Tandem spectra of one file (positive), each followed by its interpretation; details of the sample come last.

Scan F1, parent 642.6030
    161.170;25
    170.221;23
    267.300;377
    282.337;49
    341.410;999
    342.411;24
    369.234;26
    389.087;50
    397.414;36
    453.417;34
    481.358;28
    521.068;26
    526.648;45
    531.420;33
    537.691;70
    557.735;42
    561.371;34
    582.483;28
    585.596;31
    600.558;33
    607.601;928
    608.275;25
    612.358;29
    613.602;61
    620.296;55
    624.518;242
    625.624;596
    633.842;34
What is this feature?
Composition C39H80NO5+; not identified further. A better scan would help confirm this. Retention 24.9 min.

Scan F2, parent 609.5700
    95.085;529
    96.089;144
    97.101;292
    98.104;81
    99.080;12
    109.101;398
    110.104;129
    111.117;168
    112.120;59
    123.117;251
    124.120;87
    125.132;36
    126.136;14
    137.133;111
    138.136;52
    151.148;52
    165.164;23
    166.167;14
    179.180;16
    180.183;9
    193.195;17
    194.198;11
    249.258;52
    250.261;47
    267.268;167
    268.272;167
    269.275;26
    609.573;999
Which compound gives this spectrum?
Small ions: 151.148 C11H19+, 137.133 C10H17+, 125.132 C9H17+, 123.117 C9H15+, 111.117 C8H15+, 109.101 C8H13+, 97.101 C7H13+, 95.085 C7H11+. Retention 24.9 min.

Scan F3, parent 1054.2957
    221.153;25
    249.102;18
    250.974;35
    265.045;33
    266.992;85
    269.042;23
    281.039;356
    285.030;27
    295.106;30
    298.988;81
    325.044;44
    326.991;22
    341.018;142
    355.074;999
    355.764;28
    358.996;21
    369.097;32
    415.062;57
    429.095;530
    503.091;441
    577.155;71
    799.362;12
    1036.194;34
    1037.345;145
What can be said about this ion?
Likely siloxane background ion. A better scan would help confirm this. Retention 25.0 min.

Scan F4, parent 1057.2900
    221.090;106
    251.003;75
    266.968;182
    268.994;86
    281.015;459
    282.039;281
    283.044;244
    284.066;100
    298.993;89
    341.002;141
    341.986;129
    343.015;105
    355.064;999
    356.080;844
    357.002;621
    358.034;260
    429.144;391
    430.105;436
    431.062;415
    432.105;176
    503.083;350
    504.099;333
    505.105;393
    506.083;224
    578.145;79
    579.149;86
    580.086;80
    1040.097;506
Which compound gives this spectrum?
Likely siloxane background ion. A better scan would help confirm this. Retention 25.0 min.

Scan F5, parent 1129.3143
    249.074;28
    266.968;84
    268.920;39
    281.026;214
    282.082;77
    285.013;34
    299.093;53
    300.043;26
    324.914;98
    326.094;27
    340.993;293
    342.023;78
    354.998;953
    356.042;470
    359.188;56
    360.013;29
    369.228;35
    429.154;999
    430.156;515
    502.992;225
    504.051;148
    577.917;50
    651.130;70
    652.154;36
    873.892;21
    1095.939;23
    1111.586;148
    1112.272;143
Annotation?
Likely siloxane background ion. A better scan would help confirm this. Retention 25.5 min.

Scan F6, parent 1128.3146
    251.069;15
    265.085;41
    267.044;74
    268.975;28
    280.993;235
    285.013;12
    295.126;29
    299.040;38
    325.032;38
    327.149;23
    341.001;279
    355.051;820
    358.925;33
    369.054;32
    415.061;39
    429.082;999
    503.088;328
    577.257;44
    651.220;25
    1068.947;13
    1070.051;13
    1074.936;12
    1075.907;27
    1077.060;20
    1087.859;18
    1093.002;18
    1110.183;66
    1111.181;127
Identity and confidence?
Likely siloxane background ion. A better scan would help confirm this. Retention 25.6 min.

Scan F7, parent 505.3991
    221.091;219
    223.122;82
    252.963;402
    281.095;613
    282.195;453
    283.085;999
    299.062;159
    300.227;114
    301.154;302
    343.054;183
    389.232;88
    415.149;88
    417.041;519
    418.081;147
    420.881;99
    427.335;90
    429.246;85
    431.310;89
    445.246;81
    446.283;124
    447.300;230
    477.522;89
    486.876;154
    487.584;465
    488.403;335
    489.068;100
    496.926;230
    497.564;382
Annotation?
Ion formula probably C30H53N2O4+. A better scan would help confirm this. Some main peaks are unassigned, so the spectrum may be mixed. Retention 25.6 min.

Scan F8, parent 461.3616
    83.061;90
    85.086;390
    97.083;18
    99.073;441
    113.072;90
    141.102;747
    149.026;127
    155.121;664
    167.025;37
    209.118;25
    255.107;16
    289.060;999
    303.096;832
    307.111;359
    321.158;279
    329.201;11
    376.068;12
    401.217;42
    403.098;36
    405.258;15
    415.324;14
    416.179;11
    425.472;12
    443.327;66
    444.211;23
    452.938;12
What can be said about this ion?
Composition C29H49O4+; not identified further. A better scan would help confirm this. Some main peaks are unassigned, so the spectrum may be mixed. Retention 25.6 min.

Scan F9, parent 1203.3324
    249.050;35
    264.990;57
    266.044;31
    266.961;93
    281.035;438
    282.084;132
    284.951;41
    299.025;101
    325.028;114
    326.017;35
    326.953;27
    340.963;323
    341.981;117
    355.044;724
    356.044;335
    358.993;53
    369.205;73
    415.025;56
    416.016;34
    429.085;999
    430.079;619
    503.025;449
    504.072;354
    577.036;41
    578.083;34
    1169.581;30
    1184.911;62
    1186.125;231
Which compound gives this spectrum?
Likely siloxane background ion. A better scan would help confirm this. Retention 25.7 min.

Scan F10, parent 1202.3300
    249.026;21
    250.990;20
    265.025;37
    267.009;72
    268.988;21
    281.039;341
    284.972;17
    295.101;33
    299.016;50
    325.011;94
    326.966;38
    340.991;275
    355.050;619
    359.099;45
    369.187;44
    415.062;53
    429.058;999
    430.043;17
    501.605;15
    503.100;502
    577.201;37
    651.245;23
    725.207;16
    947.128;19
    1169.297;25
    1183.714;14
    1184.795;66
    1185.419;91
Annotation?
Likely siloxane background ion. A better scan would help confirm this. Retention 25.7 min.

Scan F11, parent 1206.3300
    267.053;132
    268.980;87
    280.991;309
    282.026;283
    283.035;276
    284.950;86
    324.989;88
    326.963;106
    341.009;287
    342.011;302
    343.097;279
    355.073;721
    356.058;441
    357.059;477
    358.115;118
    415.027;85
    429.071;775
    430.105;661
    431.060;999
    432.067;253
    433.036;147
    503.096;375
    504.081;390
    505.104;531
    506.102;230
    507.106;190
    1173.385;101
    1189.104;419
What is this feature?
Likely siloxane background ion. A better scan would help confirm this. Retention 25.8 min.

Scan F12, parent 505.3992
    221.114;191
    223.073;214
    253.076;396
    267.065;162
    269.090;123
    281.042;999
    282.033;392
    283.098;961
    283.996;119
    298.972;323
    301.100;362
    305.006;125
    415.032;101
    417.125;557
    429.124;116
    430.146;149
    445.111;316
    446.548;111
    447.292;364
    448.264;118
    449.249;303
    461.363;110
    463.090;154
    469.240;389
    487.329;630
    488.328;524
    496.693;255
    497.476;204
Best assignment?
Ion formula probably C30H53N2O4+. A better scan would help confirm this. Some main peaks are unassigned, so the spectrum may be mixed. Retention 26.0 min.

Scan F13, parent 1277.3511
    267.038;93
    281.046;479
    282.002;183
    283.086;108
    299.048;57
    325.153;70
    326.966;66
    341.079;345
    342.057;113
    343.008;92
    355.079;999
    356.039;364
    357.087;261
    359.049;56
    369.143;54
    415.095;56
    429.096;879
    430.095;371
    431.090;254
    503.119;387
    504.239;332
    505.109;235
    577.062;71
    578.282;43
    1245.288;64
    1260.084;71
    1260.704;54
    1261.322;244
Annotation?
Likely siloxane background ion. A better scan would help confirm this. Retention 26.1 min.

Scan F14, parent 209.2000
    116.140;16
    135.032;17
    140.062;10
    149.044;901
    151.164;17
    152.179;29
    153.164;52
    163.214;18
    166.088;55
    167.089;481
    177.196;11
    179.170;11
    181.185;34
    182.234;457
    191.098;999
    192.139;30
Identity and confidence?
Composition C13H25N2+; not identified further. A better scan would help confirm this. Some main peaks are unassigned, so the spectrum may be mixed. Retention 26.2 min.

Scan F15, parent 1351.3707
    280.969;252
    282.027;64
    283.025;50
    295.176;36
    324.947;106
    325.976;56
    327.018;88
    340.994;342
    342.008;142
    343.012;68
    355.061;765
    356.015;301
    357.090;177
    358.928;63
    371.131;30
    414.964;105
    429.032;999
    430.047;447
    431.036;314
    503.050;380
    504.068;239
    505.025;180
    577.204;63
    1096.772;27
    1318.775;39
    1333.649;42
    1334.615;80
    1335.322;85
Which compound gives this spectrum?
Likely siloxane background ion. A better scan would help confirm this. Retention 26.3 min.

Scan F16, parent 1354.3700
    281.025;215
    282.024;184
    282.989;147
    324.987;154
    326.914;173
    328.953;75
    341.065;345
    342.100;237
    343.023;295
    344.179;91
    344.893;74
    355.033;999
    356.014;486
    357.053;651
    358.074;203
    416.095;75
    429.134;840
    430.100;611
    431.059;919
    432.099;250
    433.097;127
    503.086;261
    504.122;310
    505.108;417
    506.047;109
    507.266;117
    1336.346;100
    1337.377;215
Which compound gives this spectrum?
Likely siloxane background ion. A better scan would help confirm this. Retention 26.4 min.

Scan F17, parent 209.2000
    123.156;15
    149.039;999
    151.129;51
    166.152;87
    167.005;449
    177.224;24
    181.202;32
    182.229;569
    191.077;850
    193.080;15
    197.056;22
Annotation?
Ion formula probably C13H25N2+. A better scan would help confirm this. Some main peaks are unassigned, so the spectrum may be mixed. Retention 26.8 min.

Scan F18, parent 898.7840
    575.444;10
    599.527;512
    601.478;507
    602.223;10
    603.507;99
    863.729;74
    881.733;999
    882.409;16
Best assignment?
Ion formula probably C57H104NO6+. A better scan would help confirm this. Retention 27.2 min.

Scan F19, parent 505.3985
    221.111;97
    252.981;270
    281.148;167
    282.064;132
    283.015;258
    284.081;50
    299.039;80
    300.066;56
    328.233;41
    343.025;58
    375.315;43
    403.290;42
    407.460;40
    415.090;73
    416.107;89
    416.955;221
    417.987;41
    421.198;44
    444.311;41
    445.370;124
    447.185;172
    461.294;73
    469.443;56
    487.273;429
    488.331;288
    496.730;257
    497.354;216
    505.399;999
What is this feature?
Ion formula probably C30H53N2O4+. A better scan would help confirm this. Some main peaks are unassigned, so the spectrum may be mixed. Retention 27.4 min.

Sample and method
Acquired on: LTQ Velos ETD
Sample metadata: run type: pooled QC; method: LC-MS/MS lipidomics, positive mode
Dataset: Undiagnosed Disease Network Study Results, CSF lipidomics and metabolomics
